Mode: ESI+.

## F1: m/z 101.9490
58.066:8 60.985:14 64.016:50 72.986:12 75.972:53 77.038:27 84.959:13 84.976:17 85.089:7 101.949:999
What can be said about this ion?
Unassigned. Retention 0.7 min.

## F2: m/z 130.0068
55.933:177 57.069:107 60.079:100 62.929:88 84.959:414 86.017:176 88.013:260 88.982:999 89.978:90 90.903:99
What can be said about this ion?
Losses from the precursor: CO2 to 86.017. Retention 0.8 min.

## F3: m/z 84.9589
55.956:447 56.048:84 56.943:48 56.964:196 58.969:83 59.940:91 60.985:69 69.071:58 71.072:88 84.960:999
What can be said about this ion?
Reads as inorganic or metal-containing ion. (p = 0.80). Retention 0.7 min.

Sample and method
Organism listed for the study: Homo sapiens
Instrument: 6545 Q-TOF LC/MS
Data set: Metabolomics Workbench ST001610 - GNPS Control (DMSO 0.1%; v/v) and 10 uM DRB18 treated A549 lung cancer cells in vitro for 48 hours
